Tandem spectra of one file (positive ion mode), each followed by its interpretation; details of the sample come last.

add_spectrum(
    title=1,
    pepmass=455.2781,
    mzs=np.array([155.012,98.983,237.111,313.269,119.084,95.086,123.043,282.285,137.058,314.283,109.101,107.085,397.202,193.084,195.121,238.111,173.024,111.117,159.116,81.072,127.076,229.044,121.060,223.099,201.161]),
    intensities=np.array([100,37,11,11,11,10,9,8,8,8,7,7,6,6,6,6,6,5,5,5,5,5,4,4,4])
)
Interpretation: Best ion formula, uncertain: C21H44O8P+. This scan alone may not settle the call. Observed at 6.5 min.

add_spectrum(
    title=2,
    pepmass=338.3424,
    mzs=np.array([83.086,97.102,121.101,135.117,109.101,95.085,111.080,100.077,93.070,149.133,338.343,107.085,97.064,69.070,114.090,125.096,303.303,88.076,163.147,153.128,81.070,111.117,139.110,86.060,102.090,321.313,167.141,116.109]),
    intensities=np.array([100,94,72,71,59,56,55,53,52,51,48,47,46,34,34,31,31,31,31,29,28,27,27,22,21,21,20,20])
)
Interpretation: Likely formula C22H43NO ([M+H]+, ion C22H44NO+). Observed at 9.7 min.
Peaks:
- 338.343 C22H44NO+ precursor
- 321.313 C22H41O+ loss of NH3
- 303.303 C22H39+ loss of H2O + NH3
- 163.147 C12H19+
- 153.128 C10H17O+
- 149.133 C11H17+
- 135.117 C10H15+
- 125.096 C8H13O+
- 121.101 C9H13+
- 114.090 C6H12NO+
- 111.117 C8H15+
- 111.080 C7H11O+
- 109.101 C8H13+
- 107.085 C8H11+
- 102.090 C5H12NO+
- 97.102 C7H13+
- 97.064 C6H9O+
- 95.085 C7H11+
- 93.070 C7H9+
- 88.076 C4H10NO+
- 86.060 C4H8NO+
- 83.086 C6H11+
- 81.070 C6H9+
- 69.070 C5H9+

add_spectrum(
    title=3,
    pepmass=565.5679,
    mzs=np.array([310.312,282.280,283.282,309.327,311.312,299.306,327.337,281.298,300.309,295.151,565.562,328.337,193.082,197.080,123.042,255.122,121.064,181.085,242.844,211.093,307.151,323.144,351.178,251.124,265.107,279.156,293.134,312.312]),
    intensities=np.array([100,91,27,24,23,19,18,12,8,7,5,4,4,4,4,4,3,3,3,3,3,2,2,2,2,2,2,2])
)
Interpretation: Likely N-[2-(hexadecanoylamino)ethyl]octadecanamide, CCCCCCCCCCCCCCCCCC(=O)NCCNC(=O)CCCCCCCCCCCCCCC or a close isomer (C36H72N2O2, [M+H]+). Class: Fatty Acyls. This scan alone may not settle the call. Observed at 9.2 min.
Peaks:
- 565.562 C36H73N2O2+ precursor
- 327.337 C20H43N2O+
- 310.312 C20H40NO+
- 309.327 C20H41N2+
- 299.306 C18H39N2O+
- 282.280 C18H36NO+
Chance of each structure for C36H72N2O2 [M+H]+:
- N-[2-(hexadecanoylamino)ethyl]octadecanamide, CCCCCCCCCCCCCCCCCC(=O)NCCNC(=O)CCCCCCCCCCCCCCC: 0.74
- something else: 0.26

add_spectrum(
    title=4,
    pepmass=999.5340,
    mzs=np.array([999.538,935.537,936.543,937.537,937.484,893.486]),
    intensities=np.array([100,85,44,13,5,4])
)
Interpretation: Likely formula C51H76N8O9S ([M+Na]+, ion C51H76N8NaO9S+). Class: Carboxylic acids and derivatives. Observed at 6.3 min.
Peaks:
- 999.538 C51H76N8NaO9S+ precursor
- 937.484 C50H70N6NaO8S+ loss of CH6N2O
Chance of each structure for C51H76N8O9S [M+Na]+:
- CCC(C)C1N=C(O)C(Cc2ccccc2)N=C(O)C(CC(C)C)N=C(O)C2CCCN2C(=O)C(Cc2ccccc2)N=C(O)C(C(C)C)N=C(O)C(CC(C)C)N=C(O)C(CC[S+](C)[O-])N=C1O: 0.43
- Cyclolinopeptide E, CCC(C)C1NC(=O)C(Cc2ccccc2)NC(=O)C(C(C)CC)NC(=O)C2CCCN2C(=O)C(Cc2ccccc2)NC(=O)C(C(C)C)NC(=O)C(C(C)CC)NC(=O)C(CC[S+](C)[O-])NC1=O: 0.10
- something else: 0.47

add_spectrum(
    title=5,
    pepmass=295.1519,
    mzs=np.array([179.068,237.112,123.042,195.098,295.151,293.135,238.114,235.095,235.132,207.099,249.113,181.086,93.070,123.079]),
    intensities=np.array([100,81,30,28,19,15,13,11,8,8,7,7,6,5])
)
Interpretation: Best ion formula, uncertain: C14H24NaO5+. Observed at 9.6 min.
Peaks:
- 295.151 C14H24NaO5+ precursor
- 235.132 C14H19O3+ loss of H5NaO2
- 235.095 C11H16NaO4+ loss of C3H8O
- 207.099 C10H16NaO3+ loss of C4H8O2
- 195.098 C9H16NaO3+
- 181.086 C10H13O3+
- 179.068 C8H12NaO3+
- 123.079 C6H12NaO+
- 123.042 C5H8NaO2+
- 93.070 C7H9+
Chance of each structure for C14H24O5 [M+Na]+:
- 1,2-bis[(4S)-2,2-dimethyl-1,3-dioxolan-4-yl]but-3-en-2-ol, C=CC(O)(CC1COC(C)(C)O1)C1COC(C)(C)O1: 0.16
- something else: 0.84

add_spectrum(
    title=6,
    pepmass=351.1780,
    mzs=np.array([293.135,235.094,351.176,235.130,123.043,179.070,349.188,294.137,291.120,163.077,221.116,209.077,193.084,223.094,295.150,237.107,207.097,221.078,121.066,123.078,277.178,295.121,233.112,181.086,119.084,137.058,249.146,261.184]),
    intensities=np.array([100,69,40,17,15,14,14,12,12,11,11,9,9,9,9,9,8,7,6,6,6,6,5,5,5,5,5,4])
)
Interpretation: Likely formula C17H28O6 ([M+Na]+, ion C17H28NaO6+). Observed at 9.9 min.
Peaks:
- 351.176 C17H28NaO6+ precursor
- 295.150 C14H24NaO5+ loss of C3H4O
- 293.135 C14H22NaO5+ loss of C3H6O
- 291.120 C14H20NaO5+ loss of C3H8O
- 277.178 C15H26NaO3+ loss of C2H2O3
- 249.146 C13H22NaO3+
- 235.130 C12H20NaO3+
- 235.094 C11H16NaO4+
- 223.094 C10H16NaO4+
- 221.078 C10H14NaO4+
- 209.077 C9H14NaO4+
- 193.084 C9H14NaO3+
- 181.086 C10H13O3+
- 179.070 C10H11O3+
- 137.058 C6H10NaO2+
- 123.078 C6H12NaO+
- 123.043 C7H7O2+
- 121.066 C8H9O+

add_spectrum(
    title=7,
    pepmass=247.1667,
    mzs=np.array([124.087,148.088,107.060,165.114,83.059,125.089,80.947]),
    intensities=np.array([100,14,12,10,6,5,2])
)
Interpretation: Best ion formula, uncertain: C12H19N6+. Observed at 9.8 min.
Peaks:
- 165.114 C8H13N4+ loss of C4H6N2
- 148.088 C8H10N3+ loss of C4H9N3
- 124.087 C6H10N3+
- 107.060 C6H7N2+

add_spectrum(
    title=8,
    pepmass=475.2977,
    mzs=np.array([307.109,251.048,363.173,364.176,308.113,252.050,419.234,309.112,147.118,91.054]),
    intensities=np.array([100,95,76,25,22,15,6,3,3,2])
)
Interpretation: Likely formula C28H43O4P ([M+H]+, ion C28H44O4P+). Class: Organic phosphoric acids and derivatives. Observed at 8.0 min.
Peaks:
- 419.234 C24H36O4P+ loss of C4H8
- 363.173 C20H28O4P+
- 307.109 C16H20O4P+
Chance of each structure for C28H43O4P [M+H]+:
- bis(2,4-ditert-butylphenyl) hydrogen phosphate, CC(C)(C)c1ccc(OP(=O)(O)Oc2ccc(C(C)(C)C)cc2C(C)(C)C)c(C(C)(C)C)c1: 0.30
- bis(2,6-ditert-butylphenyl) hydrogen phosphate, CC(C)(C)c1cccc(C(C)(C)C)c1OP(=O)(O)Oc1c(C(C)(C)C)cccc1C(C)(C)C: 0.07
- CC(C)(C)CC(C)(C)c1ccc(OP(=O)(O)Oc2ccc(C(C)(C)CC(C)(C)C)cc2)cc1: 0.04
- bis(3,5-ditert-butylphenyl) hydrogen phosphate, CC(C)(C)c1cc(OP(=O)(O)Oc2cc(C(C)(C)C)cc(C(C)(C)C)c2)cc(C(C)(C)C)c1: 0.03
- something else: 0.56

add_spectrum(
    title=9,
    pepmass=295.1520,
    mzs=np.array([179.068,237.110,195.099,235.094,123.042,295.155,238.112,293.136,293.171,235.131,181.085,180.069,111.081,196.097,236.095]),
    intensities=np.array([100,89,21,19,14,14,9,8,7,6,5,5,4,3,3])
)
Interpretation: Best ion formula, uncertain: C14H24NaO5+. Observed at 10.1 min.
Peaks:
- 295.155 C14H24NaO5+ precursor
- 237.110 C11H18NaO4+ loss of C3H6O
- 235.131 C12H20NaO3+ loss of C2H4O2
- 235.094 C11H16NaO4+ loss of C3H8O
- 195.099 C9H16NaO3+
- 181.085 C10H13O3+
- 179.068 C8H12NaO3+
- 123.042 C5H8NaO2+
- 111.081 C7H11O+
Chance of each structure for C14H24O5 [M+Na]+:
- 1,2-bis[(4S)-2,2-dimethyl-1,3-dioxolan-4-yl]but-3-en-2-ol, C=CC(O)(CC1COC(C)(C)O1)C1COC(C)(C)O1: 0.16
- something else: 0.84

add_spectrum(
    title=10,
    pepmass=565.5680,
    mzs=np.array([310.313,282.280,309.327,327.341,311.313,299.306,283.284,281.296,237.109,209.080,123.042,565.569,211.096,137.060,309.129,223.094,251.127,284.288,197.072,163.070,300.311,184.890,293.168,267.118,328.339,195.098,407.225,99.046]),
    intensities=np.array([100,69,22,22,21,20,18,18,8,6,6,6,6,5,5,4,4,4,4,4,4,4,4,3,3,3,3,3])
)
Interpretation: Composition C36H73N2O2+; not identified further. This scan alone may not settle the call. Observed at 9.1 min.

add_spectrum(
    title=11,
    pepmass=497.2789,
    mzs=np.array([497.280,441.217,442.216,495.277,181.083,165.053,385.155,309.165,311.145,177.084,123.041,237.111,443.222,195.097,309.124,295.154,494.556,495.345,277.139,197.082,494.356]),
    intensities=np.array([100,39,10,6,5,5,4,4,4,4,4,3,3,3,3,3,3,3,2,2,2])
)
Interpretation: Tentatively Cc1c(C)c(S(=O)(=O)NC(N)=NCCCC(N)C(=O)OC(C)(C)C)c(C)c2c1OC(C)(C)CC2 (C24H40N4O5S, [M+H]+). This scan alone may not settle the call. Observed at 8.0 min.
Peaks:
- 441.217 C20H33N4O5S+ loss of C4H8
- 385.155 C16H25N4O5S+
- 311.145 C15H23N2O3S+
- 309.165 C16H25N2O2S+
- 309.124 C10H21N4O5S+
- 295.154 C16H23O5+
- 277.139 C15H21N2OS+
- 237.111 C13H17O4+
- 195.097 C6H15N2O5+
- 181.083 C5H13N2O5+
Chance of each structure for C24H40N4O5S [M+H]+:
- Cc1c(C)c(S(=O)(=O)NC(N)=NCCCC(N)C(=O)OC(C)(C)C)c(C)c2c1OC(C)(C)CC2: 0.53
- something else: 0.47

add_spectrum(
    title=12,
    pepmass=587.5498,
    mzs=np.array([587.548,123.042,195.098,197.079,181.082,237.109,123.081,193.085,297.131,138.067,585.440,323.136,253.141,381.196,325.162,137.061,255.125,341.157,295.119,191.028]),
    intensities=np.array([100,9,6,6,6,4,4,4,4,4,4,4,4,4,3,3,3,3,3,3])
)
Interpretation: Best ion formula, uncertain: C36H72N2NaO2+. Another ion of the same compound would help confirm this. Observed at 9.1 min.

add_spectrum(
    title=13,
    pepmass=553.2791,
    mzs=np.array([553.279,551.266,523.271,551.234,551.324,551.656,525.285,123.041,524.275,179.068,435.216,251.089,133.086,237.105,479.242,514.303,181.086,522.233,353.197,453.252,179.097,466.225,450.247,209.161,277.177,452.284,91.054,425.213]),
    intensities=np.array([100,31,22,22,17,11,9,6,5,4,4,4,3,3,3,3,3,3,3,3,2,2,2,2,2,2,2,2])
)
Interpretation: Best ion formula, uncertain: C30H42NaO8+. This scan alone may not settle the call. Observed at 6.9 min.

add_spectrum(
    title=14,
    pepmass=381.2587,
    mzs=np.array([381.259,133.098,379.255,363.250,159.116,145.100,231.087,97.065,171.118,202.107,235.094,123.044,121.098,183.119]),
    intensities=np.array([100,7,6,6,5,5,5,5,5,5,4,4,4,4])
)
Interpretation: Best ion formula, uncertain: C23H35F2O2+. Observed at 5.1 min.

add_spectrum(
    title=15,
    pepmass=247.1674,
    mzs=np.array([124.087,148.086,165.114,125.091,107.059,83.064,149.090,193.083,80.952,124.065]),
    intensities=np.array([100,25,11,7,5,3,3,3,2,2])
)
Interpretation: Best ion formula, uncertain: C12H19N6+. Observed at 10.3 min.
Peaks:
- 165.114 C8H13N4+ loss of C4H6N2
- 148.086 C8H10N3+ loss of C4H9N3
- 124.087 C6H10N3+
- 107.059 C6H7N2+

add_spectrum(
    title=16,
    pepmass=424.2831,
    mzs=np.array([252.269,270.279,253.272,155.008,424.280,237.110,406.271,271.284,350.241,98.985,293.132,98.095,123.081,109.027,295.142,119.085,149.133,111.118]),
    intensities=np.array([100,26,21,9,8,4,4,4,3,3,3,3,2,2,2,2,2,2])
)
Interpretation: Likely formula C20H42NO6P ([M+H]+, ion C20H43NO6P+). Class: Glycerophospholipids. Observed at 6.3 min.
Peaks:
- 424.280 C20H43NO6P+ precursor
- 406.271 C20H41NO5P+ loss of H2O
- 270.279 C17H36NO+
- 252.269 C17H34N+

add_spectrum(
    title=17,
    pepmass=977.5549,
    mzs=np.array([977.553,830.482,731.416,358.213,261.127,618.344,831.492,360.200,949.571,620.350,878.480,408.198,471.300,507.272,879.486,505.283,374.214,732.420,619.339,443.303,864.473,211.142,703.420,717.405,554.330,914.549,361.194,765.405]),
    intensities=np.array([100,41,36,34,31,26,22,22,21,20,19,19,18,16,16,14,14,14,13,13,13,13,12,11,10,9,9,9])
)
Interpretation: Tentatively Cyclolinopeptide E, CCC(C)C1NC(=O)C(Cc2ccccc2)NC(=O)C(C(C)CC)NC(=O)C2CCCN2C(=O)C(Cc2ccccc2)NC(=O)C(C(C)C)NC(=O)C(C(C)CC)NC(=O)C(CC[S+](C)[O-])NC1=O or a related isomer (C51H76N8O9S, [M+H]+). Class: Carboxylic acids and derivatives. This scan alone may not settle the call. Observed at 6.2 min.
Peaks:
- 977.553 C51H77N8O9S+ precursor
- 878.480 C46H68N7O8S+ loss of C5H9NO
Chance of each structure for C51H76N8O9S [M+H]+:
- CCC(C)C1N=C(O)C(Cc2ccccc2)N=C(O)C(CC(C)C)N=C(O)C2CCCN2C(=O)C(Cc2ccccc2)N=C(O)C(C(C)C)N=C(O)C(CC(C)C)N=C(O)C(CC[S+](C)[O-])N=C1O: 0.30
- Cyclolinopeptide E, CCC(C)C1NC(=O)C(Cc2ccccc2)NC(=O)C(C(C)CC)NC(=O)C2CCCN2C(=O)C(Cc2ccccc2)NC(=O)C(C(C)C)NC(=O)C(C(C)CC)NC(=O)C(CC[S+](C)[O-])NC1=O: 0.08
- something else: 0.62

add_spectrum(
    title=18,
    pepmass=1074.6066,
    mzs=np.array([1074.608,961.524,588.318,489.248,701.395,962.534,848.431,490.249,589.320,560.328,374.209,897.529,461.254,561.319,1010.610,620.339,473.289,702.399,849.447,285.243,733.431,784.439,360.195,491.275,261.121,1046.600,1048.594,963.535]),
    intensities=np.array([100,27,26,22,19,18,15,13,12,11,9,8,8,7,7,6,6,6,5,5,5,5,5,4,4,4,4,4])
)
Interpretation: Likely formula C56H83N9O10S ([M+H]+, ion C56H84N9O10S+). Class: Carboxylic acids and derivatives. Observed at 6.0 min.
Peaks:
- 1074.608 C56H84N9O10S+ precursor
- 1048.594 C54H82N9O10S+ loss of C2H2
- 285.243 C17H33O3+
Chance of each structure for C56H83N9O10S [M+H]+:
- CCC(C)C1N=C(O)C(CC(C)C)N=C(O)C(CC[S+](C)[O-])N=C(O)C(C(C)CC)N=C(O)C(C(C)C)N=C(O)C(Cc2ccccc2)N=C(O)C(Cc2ccccc2)N=C(O)C2CCCN2C(=O)C2CCCN2C1=O: 0.47
- Cyclolinopeptide C, CCC(C)C1NC(=O)C(CC[S+](C)[O-])NC(=O)C(C(C)CC)NC(=O)C(C(C)C)NC(=O)C(Cc2ccccc2)NC(=O)C(Cc2ccccc2)NC(=O)C2CCCN2C(=O)C2CCCN2C(=O)C(C(C)CC)NC1=O: 0.17
- something else: 0.36

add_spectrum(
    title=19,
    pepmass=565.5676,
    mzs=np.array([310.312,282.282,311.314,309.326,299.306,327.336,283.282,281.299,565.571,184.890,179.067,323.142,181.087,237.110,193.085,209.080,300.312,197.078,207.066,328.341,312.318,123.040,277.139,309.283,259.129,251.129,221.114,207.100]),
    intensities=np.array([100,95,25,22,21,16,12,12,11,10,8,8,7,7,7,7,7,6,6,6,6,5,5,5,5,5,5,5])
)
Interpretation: Likely formula C36H72N2O2 ([M+H]+, ion C36H73N2O2+). Observed at 9.1 min.
Peaks:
- 565.571 C36H73N2O2+ precursor
- 327.336 C20H43N2O+
- 310.312 C20H40NO+
- 309.326 C20H41N2+
- 299.306 C18H39N2O+
Chance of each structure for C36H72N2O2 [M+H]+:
- N-[2-(hexadecanoylamino)ethyl]octadecanamide, CCCCCCCCCCCCCCCCCC(=O)NCCNC(=O)CCCCCCCCCCCCCCC: 0.31
- N-[4-(hexadecanoylamino)butyl]hexadecanamide, CCCCCCCCCCCCCCCC(=O)NCCCCNC(=O)CCCCCCCCCCCCCCC: 0.15
- something else: 0.54

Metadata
Organism: Ceratotherium simum simum
Instrument: maXis
Preparation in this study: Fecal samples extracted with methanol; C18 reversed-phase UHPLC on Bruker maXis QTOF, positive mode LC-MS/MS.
Extract: methanol
Method: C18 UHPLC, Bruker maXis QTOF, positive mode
Material: feces
Study: SD Zoo - Rhino fecal samples 2019 - QTOF
